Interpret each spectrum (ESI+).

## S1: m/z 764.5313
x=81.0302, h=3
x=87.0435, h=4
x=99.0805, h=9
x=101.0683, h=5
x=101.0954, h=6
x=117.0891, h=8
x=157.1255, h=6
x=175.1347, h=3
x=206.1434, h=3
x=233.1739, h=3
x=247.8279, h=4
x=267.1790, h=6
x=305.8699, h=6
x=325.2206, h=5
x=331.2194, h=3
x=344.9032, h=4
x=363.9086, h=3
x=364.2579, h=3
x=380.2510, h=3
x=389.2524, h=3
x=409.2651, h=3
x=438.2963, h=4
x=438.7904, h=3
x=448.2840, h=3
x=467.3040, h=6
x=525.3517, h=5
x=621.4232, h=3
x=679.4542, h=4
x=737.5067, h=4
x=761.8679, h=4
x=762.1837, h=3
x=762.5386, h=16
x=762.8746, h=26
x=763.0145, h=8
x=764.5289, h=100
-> By mass alone: 99.0805 C6H11O+, 87.0435 C4H7O2+. It comes off at 9.2 min.

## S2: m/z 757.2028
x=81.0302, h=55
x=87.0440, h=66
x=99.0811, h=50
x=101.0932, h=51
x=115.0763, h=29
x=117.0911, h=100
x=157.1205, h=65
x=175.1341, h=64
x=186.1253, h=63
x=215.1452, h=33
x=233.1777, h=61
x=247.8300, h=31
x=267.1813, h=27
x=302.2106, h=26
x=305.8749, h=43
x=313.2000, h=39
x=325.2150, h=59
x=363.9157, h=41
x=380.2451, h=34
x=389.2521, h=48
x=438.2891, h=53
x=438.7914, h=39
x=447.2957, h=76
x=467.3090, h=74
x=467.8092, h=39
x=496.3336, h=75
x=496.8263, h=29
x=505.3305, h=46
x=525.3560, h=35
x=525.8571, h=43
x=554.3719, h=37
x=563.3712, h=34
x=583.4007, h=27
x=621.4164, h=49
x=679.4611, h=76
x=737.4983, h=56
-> By mass alone: 117.0911 C6H13O2+, 99.0811 C6H11O+, 87.0440 C4H7O2+. It comes off at 9.2 min.

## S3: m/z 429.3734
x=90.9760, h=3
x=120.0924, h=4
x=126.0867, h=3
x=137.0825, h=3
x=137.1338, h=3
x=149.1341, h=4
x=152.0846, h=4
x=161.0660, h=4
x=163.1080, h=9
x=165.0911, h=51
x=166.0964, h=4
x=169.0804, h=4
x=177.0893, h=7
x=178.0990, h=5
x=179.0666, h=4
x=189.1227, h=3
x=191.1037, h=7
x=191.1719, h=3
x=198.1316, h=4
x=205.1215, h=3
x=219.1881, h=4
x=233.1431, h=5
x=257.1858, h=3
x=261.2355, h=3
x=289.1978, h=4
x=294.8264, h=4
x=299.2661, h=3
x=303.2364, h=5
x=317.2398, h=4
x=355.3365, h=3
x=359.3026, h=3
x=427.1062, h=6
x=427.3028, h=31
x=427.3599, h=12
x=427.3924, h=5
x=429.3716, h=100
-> Composition C29H49O2+; not identified further. It comes off at 9.2 min.

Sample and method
Source: Homo sapiens
Instrument: maXis
This injection: material: feces
Title: Danone fermentation study
MassIVE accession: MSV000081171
